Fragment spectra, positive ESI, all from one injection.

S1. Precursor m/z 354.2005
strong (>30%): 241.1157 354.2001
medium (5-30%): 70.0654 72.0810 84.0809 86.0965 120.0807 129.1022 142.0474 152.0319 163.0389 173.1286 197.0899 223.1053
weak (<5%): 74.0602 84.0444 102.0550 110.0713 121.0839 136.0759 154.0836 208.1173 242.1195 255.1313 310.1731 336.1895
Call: Likely formula C15H29N3O5 ([M+Na]+, ion C15H29N3NaO5+). Class: Polypeptides. It comes off at 137 s.
Assigned peaks: 70.0654 C4H8N+; 72.0810 C4H10N+; 84.0444 C4H6NO+; 84.0809 C5H10N+; 86.0965 C5H12N+; 110.0713 C5H8N3+; 120.0807 C8H10N+; 129.1022 C6H13N2O+; 136.0759 C8H10NO+; 142.0474 C4H9NNaO3+; 152.0319 C5H7NNaO3+; 154.0836 C6H13NNaO2+; 163.0389 C9H7O3+; 173.1286 C8H17N2O2+; 197.0899 C7H14N2NaO3+; 208.1173 C8H18NO5+; 223.1053 C9H16N2NaO3+; 241.1157 C9H18N2NaO4+; 255.1313 C10H20N2NaO4+ (C5H9NO lost); 310.1731 C13H25N3NaO4+ (C2H4O lost); 354.2001 C15H29N3NaO5+ precursor
Ranked candidates for C15H29N3O5 [M+Na]+: Val-Thr-Ile, CCC(C)C(NC(=O)C(NC(=O)C(N)C(C)C)C(C)O)C(=O)O: 11%; Val-Thr-Leu, CC(C)CC(NC(=O)C(NC(=O)C(N)C(C)C)C(C)O)C(=O)O: 3%; something else: 86%

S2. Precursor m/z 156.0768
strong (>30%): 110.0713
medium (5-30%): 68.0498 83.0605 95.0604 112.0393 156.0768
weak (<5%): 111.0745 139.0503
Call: Likely histidine, NC(Cc1c[nH]cn1)C(=O)O (C6H9N3O2, [M+H]+). Class: Carboxylic acids and derivatives. It comes off at 179 s.
Assigned peaks: 68.0498 C4H6N+ (C2H4N2O2 lost); 83.0605 C4H7N2+ (C2H3NO2 lost); 95.0604 C5H7N2+ (CH3NO2 lost); 110.0713 C5H8N3+ histidine immonium; 112.0393 C5H6NO2+ (CH4N2 lost); 139.0503 C6H7N2O2+ (NH3 lost); 156.0768 C6H10N3O2+ precursor
Ranked candidates for C6H9N3O2 [M+H]+: histidine, NC(Cc1c[nH]cn1)C(=O)O: 87%; something else: 13%

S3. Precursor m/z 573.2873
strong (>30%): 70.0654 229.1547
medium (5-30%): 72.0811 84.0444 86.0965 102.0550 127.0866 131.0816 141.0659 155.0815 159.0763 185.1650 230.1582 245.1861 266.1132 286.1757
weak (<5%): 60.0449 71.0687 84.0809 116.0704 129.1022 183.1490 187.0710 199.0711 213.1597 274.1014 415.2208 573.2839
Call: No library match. Candidate ion formulas, none certain: C24H41N6O10+ 0.18. Low-mass fragments fit 159.0763 C6H11N2O3+, 155.0815 C7H11N2O2+, 141.0659 C6H9N2O2+, 131.0816 C5H11N2O2+, 127.0866 C6H11N2O+, 102.0550 C4H8NO2+, 86.0965 C5H12N+, 84.0444 C4H6NO+, 72.0811 C4H10N+, 70.0654 C4H8N+. Commonly read as 86.0965 (leucine or isoleucine immonium), 70.0654 (proline immonium), though other structures fit. It comes off at 133 s.

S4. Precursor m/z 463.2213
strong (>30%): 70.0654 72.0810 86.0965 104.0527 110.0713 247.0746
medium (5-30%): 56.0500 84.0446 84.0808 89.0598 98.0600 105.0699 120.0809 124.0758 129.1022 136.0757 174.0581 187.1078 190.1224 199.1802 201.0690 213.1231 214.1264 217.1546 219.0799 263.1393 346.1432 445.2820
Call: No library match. Candidate ion formulas, none certain: C19H35N4O7S+ 0.18. Low-mass fragments fit 136.0757 C8H10NO+, 129.1022 C6H13N2O+, 124.0758 C7H10NO+, 120.0809 C8H10N+, 110.0713 C5H8N3+, 105.0699 C8H9+, 98.0600 C5H8NO+, 89.0598 C4H9O2+, 86.0965 C5H12N+, 84.0808 C5H10N+, 84.0446 C4H6NO+, 72.0810 C4H10N+, 70.0654 C4H8N+, 56.0500 C3H6N+. Commonly read as 110.0713 (histidine immonium), 86.0965 (leucine or isoleucine immonium), 84.0808 (lysine or pipecolate immonium), though other structures fit. It comes off at 148 s.

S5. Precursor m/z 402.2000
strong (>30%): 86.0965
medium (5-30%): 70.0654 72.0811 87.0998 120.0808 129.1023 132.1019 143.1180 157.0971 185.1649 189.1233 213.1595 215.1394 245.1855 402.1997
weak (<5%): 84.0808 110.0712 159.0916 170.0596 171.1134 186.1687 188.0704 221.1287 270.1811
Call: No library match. No formula scored well. Low-mass fragments fit 157.0971 C7H13N2O2+, 143.1180 C7H15N2O+, 132.1019 C6H14NO2+, 129.1023 C6H13N2O+, 120.0808 C8H10N+, 86.0965 C5H12N+, 72.0811 C4H10N+, 70.0654 C4H8N+. Commonly read as 86.0965 (leucine or isoleucine immonium), though other structures fit. It comes off at 178 s.

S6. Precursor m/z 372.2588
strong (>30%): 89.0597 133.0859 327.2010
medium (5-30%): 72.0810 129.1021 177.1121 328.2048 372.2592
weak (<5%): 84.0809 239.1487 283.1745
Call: Likely formula C16H34O8 ([M+NH4]+, ion C16H38NO8+). Class: Organooxygen compounds. It comes off at 131 s.
Assigned peaks: 89.0597 C4H9O2+; 133.0859 C6H13O3+; 177.1121 C8H17O4+; 327.2010 C14H31O8+ (C2H7N lost); 372.2592 C16H38NO8+ precursor
Ranked candidates for C16H34O8 [M+NH4]+: CCOCCOCCOCCOCCOCCOCCOCCO: 30%; CCC(O)COCCOCCOCCOCCOCCOCCO: 5%; something else: 65%

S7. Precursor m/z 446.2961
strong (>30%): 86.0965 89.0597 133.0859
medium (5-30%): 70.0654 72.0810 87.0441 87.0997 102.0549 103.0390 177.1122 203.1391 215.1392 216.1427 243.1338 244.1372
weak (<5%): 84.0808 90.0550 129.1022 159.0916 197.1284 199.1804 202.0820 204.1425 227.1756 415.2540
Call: Ion formula C19H44NO10+; adduct and structure open. A better scan would help confirm this. It comes off at 157 s.
Assigned peaks: 87.0441 C4H7O2+; 89.0597 C4H9O2+; 103.0390 C4H7O3+; 133.0859 C6H13O3+; 177.1122 C8H17O4+; 415.2540 C18H39O10+ (CH5N lost)

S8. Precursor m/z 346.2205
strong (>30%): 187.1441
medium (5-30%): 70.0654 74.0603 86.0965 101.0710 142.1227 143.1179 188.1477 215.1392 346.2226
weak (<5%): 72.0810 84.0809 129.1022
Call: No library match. No formula scored well. Low-mass fragments fit 143.1179 C7H15N2O+, 142.1227 C8H16NO+, 101.0710 C4H9N2O+, 86.0965 C5H12N+, 74.0603 C3H8NO+, 70.0654 C4H8N+. Commonly read as 86.0965 (leucine or isoleucine immonium), though other structures fit. It comes off at 150 s.

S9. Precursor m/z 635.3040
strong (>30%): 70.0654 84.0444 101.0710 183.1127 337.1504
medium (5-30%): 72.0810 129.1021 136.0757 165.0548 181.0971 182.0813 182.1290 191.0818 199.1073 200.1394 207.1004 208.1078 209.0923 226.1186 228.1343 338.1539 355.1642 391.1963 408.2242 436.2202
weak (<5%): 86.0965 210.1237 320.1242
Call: [M+H]+ of C29H42N6O10; a weak lead is CC(C)C(NC(=O)C(CCC(N)=O)NC(=O)C1CCCN1C(=O)C(N)CCC(=O)O)C(=O)NC(Cc1ccc(O)cc1)C(=O)O or something close to it. It comes off at 136 s.
Assigned peaks: 70.0654 C4H8N+; 72.0810 C4H10N+; 84.0444 C4H6NO+; 86.0965 C5H12N+; 101.0710 C4H9N2O+; 129.1021 C6H13N2O+; 136.0757 C8H10NO+; 165.0548 C9H9O3+; 181.0971 C9H13N2O2+; 182.0813 C9H12NO3+; 182.1290 C9H16N3O+; 183.1127 C9H15N2O2+; 191.0818 C10H11N2O2+; 199.1073 C9H15N2O3+; 200.1394 C9H18N3O2+; 208.1078 C10H14N3O2+; 209.0923 C10H13N2O3+; 210.1237 C10H16N3O2+; 226.1186 C10H16N3O3+; 228.1343 C10H18N3O3+; 320.1242 C15H18N3O5+; 355.1642 C20H23N2O4+; 436.2202 C20H30N5O6+
Ranked candidates for C29H42N6O10 [M+H]+: CC(C)C(NC(=O)C(CCC(N)=O)NC(=O)C1CCCN1C(=O)C(N)CCC(=O)O)C(=O)NC(Cc1ccc(O)cc1)C(=O)O: 16%; something else: 84%

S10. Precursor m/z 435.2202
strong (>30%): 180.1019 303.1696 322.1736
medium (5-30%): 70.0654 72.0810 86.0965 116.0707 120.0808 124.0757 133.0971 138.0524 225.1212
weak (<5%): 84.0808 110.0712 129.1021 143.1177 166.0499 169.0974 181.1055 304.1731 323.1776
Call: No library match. No formula scored well. Low-mass fragments fit 133.0971 C5H13N2O2+, 124.0757 C7H10NO+, 120.0808 C8H10N+, 116.0707 C5H10NO2+, 86.0965 C5H12N+, 72.0810 C4H10N+, 70.0654 C4H8N+. Commonly read as 120.0808 (phenylalanine immonium), 86.0965 (leucine or isoleucine immonium), 70.0654 (proline immonium), though other structures fit. It comes off at 179 s.

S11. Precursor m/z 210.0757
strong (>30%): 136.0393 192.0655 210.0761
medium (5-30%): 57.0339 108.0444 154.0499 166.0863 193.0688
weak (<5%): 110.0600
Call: Likely 2-hydroxy-5-(propanoylamino)benzoic acid, CCC(=O)Nc1ccc(O)c(C(=O)O)c1 (C10H11NO4, [M+H]+). Class: Benzene and substituted derivatives. It comes off at 145 s.
Assigned peaks: 57.0339 C3H5O+; 108.0444 C6H6NO+; 110.0600 C6H8NO+; 136.0393 C7H6NO2+ (C3H6O2 lost); 154.0499 C7H8NO3+ (C3H4O lost); 166.0863 C9H12NO2+ (CO2 lost); 192.0655 C10H10NO3+ (H2O lost); 210.0761 C10H12NO4+ precursor
Ranked candidates for C10H11NO4 [M+H]+: 2-hydroxy-5-(propanoylamino)benzoic acid, CCC(=O)Nc1ccc(O)c(C(=O)O)c1: 75%; 5-amino-2-hydroxy-3-propanoylbenzoic acid, CCC(=O)c1cc(N)cc(C(=O)O)c1O: 5%; something else: 20%

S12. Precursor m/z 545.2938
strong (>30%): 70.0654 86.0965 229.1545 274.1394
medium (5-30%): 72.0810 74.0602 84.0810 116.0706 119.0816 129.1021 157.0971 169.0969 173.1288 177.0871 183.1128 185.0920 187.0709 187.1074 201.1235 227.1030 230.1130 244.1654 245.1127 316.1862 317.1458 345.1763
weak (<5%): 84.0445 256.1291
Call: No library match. No formula scored well. Low-mass fragments fit 173.1288 C8H17N2O2+, 157.0971 C7H13N2O2+, 129.1021 C6H13N2O+, 119.0816 C4H11N2O2+, 116.0706 C5H10NO2+, 86.0965 C5H12N+, 84.0810 C5H10N+, 74.0602 C3H8NO+, 72.0810 C4H10N+, 70.0654 C4H8N+. Commonly read as 86.0965 (leucine or isoleucine immonium), 70.0654 (proline immonium), though other structures fit. It comes off at 122 s.

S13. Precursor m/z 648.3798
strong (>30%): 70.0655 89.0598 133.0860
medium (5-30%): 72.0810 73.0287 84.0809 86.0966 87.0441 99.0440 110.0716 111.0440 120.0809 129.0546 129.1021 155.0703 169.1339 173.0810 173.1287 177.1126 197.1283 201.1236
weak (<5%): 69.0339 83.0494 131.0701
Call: Tentative composition C28H58NO15+. It comes off at 177 s.
Assigned peaks: 73.0287 C3H5O2+; 87.0441 C4H7O2+; 89.0598 C4H9O2+; 99.0440 C5H7O2+; 111.0440 C6H7O2+; 129.0546 C6H9O3+; 133.0860 C6H13O3+; 155.0703 C8H11O3+; 173.0810 C8H13O4+; 177.1126 C8H17O4+

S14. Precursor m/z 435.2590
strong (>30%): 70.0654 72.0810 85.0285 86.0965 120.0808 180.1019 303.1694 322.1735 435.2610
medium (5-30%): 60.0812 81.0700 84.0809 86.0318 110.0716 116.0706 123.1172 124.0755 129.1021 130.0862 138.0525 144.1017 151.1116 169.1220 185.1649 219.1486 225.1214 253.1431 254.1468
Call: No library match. No formula scored well. Low-mass fragments fit 151.1116 C10H15O+, 130.0862 C6H12NO2+, 123.1172 C9H15+, 120.0808 C8H10N+, 116.0706 C5H10NO2+, 86.0965 C5H12N+, 85.0285 C4H5O2+, 84.0809 C5H10N+, 81.0700 C6H9+, 72.0810 C4H10N+, 70.0654 C4H8N+, 60.0812 C3H10N+. Commonly read as 120.0808 (phenylalanine immonium), 86.0965 (leucine or isoleucine immonium), 85.0285 (the acylcarnitine marker), though other structures fit. It comes off at 179 s.

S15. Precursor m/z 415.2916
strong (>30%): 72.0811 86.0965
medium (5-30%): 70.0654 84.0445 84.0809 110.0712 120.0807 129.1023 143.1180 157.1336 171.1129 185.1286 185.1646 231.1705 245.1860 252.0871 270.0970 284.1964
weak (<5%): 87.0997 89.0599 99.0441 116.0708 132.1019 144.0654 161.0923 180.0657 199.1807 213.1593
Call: Likely formula C20H38N4O5 ([M+H]+, ion C20H39N4O5+). Class: Polypeptides. It comes off at 181 s.
Assigned peaks: 70.0654 C4H8N+; 72.0811 C4H10N+; 84.0445 C4H6NO+; 84.0809 C5H10N+; 86.0965 C5H12N+; 110.0712 C5H8N3+; 116.0708 C5H10NO2+; 120.0807 C8H10N+; 129.1023 C6H13N2O+; 132.1019 C6H14NO2+; 143.1180 C7H15N2O+; 157.1336 C8H17N2O+; 171.1129 C8H15N2O2+; 180.0657 C9H10NO3+; 185.1286 C9H17N2O2+; 185.1646 C10H21N2O+; 199.1807 C11H23N2O+; 213.1593 C11H21N2O2+; 231.1705 C11H23N2O3+; 245.1860 C12H25N2O3+; 284.1964 C14H26N3O3+
Ranked candidates for C20H38N4O5 [M+H]+: CCC(C)C(NC(=O)C(NC(=O)C(NC(=O)C(C)N)C(C)CC)C(C)C)C(=O)O (in silico): 7%; CCC(C)C(NC(=O)C(C)N)C(=O)NC(C(=O)NC(CC(C)C)C(=O)O)C(C)C (in silico): 3%; something else: 90%

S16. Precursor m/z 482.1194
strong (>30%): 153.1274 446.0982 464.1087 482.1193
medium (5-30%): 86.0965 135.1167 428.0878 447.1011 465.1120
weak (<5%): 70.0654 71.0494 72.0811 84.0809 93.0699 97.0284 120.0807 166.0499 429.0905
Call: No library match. Candidate ion formulas, none certain: C23H20N3O9+ 0.57. Under C23H20N3O9+: fragments: 464.1087 C23H18N3O8+, 446.0982 C23H16N3O7+, 428.0878 C23H14N3O6+, 166.0499 C8H8NO3+, 84.0809 C5H10N+, 72.0811 C4H10N+, 70.0654 C4H8N+. Mass differences fit H2O to 464.1087, 2 H2O to 446.0982, 3 H2O to 428.0878. It comes off at 183 s.

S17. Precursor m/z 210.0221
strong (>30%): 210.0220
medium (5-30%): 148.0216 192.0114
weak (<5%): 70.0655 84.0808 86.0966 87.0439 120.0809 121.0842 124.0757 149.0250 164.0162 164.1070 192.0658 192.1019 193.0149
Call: Likely formula C9H7NO3S ([M+H]+, ion C9H8NO3S+). It comes off at 153 s.
Assigned peaks: 148.0216 C8H6NS+ (CH2O3 lost); 164.0162 C8H6NOS+ (CH2O2 lost); 192.0114 C9H6NO2S+ (H2O lost); 210.0220 C9H8NO3S+ precursor

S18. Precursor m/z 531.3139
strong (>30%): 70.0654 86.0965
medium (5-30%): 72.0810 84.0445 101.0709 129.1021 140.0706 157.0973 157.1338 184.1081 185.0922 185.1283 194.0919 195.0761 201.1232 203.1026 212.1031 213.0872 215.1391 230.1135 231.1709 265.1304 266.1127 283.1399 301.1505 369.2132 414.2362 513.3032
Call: Tentative composition C23H43N6O8+. Another ion of the same compound would help confirm this. It comes off at 144 s.
Assigned peaks: 70.0654 C4H8N+; 72.0810 C4H10N+; 84.0445 C4H6NO+; 86.0965 C5H12N+; 101.0709 C4H9N2O+; 129.1021 C6H13N2O+; 140.0706 C7H10NO2+; 157.0973 C7H13N2O2+; 157.1338 C8H17N2O+; 184.1081 C8H14N3O2+; 185.0922 C8H13N2O3+; 185.1283 C9H17N2O2+; 194.0919 C9H12N3O2+; 195.0761 C9H11N2O3+; 201.1232 C9H17N2O3+; 203.1026 C8H15N2O4+; 212.1031 C9H14N3O3+; 213.0872 C9H13N2O4+; 215.1391 C10H19N2O3+; 230.1135 C9H16N3O4+; 231.1709 C11H23N2O3+; 265.1304 C12H17N4O3+; 266.1127 C12H16N3O4+; 301.1505 C12H21N4O5+; 369.2132 C17H29N4O5+; 513.3032 C23H41N6O7+ (H2O lost)

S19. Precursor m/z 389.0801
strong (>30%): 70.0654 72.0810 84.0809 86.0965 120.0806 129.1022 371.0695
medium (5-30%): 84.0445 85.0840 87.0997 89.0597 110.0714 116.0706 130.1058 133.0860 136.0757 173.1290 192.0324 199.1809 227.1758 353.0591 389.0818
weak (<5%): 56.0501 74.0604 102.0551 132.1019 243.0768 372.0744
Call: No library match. Candidate ion formulas, none certain: C18H17N2O6S+ 0.68; C21H14ClN4O2+ 0.31. The first would be C18H16N2O6S as [M+H]+. Under C18H17N2O6S+: main product ions: 371.0695 C18H15N2O5S+, 353.0591 C18H13N2O4S+, 243.0768 C13H11N2O3+, 192.0324 C6H10NO4S+, 136.0757 C8H10NO+, 120.0806 C8H10N+, 116.0706 C5H10NO2+, 89.0597 C4H9O2+, 84.0809 C5H10N+, 84.0445 C4H6NO+, 74.0604 C3H8NO+, 72.0810 C4H10N+, 70.0654 C4H8N+. Mass differences fit H2O to 371.0695, 2 H2O to 353.0591. It comes off at 162 s.

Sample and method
Species: Homo sapiens
Instrument: Q Exactive
Preparation in this study: Stool (about 30 mg) extracted; C18 reversed-phase LC-MS/MS, positive mode, Q Exactive; 5 µL injection.
Run details: clinical group: inflammatory bowel disease; method: C18 reversed-phase, positive mode, Q Exactive; material: feces
Study: SEED - Hyperbaric
